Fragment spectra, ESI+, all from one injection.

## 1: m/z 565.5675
faint, <8%:
284.3012	300.3108	562.1396
moderate, 8-33%:
281.2956 [C18H37N2+]	283.2816	299.3064 [C18H39N2O+]	309.3241 [C20H41N2+]	311.3130	327.3383	563.1248	563.4244	565.5745
intense, >33%:
282.2792 [C18H36NO+]	310.3122
Identity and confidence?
Likely N-[2-(hexadecanoylamino)ethyl]octadecanamide, CCCCCCCCCCCCCCCCCC(=O)NCCNC(=O)CCCCCCCCCCCCCCC or a close isomer (C36H72N2O2, [M+H]+). Class: Fatty Acyls. This scan alone may not settle the call. Confidence 0.72. RT 9.0 min.
Chance of each structure for C36H72N2O2 [M+H]+: N-[2-(hexadecanoylamino)ethyl]octadecanamide, CCCCCCCCCCCCCCCCCC(=O)NCCNC(=O)CCCCCCCCCCCCCCC (0.72); other (0.28)

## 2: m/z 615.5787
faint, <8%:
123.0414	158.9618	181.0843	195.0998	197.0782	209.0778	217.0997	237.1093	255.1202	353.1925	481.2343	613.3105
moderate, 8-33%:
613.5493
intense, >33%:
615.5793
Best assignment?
Ion formula C38H76N2NaO2+; adduct and structure open. Another ion of the same compound would help confirm this. RT 11.8 min.

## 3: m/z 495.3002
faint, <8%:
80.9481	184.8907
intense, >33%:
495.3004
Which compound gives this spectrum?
Ion formula C29H45NaO3P+; adduct and structure open. Another ion of the same compound would help confirm this. RT 9.8 min.

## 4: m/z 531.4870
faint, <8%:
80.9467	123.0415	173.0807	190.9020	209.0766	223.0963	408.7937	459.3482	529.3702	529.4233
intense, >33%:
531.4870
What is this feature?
Ion formula C32H64N2NaO2+; adduct and structure open. Another ion of the same compound would help confirm this. RT 11.2 min.

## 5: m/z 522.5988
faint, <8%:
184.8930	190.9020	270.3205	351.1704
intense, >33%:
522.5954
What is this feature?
Ion formula probably C36H76N+. This scan alone may not settle the call. RT 10.5 min.

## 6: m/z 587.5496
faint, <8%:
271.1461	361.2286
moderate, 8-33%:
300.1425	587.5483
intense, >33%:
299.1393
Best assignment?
Ion formula C36H72N2NaO2+; adduct and structure open. Another ion of the same compound would help confirm this. RT 9.3 min.

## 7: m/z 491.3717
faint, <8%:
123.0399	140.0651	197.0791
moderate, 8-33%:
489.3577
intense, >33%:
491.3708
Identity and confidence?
Ion formula probably C28H52NaO5+. Another ion of the same compound would help confirm this. RT 9.0 min.

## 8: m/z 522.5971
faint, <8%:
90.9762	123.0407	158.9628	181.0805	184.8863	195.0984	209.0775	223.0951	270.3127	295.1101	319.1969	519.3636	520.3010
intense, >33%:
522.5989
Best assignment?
Ion formula probably C36H76N+. This scan alone may not settle the call. RT 11.7 min.

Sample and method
Organism or sample type: Homo sapiens
Mass spectrometer: maXis
Preparation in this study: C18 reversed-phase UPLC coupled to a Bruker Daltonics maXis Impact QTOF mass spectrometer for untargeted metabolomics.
Study design: Untargeted metabolomics of human fecal and plasma samples, a subset of two larger datasets, matched between the two sample types.
Method: C18 RP-UPLC, Bruker maXis Impact
Data set: ONR Fecal match - ONR Plasma match
Accession: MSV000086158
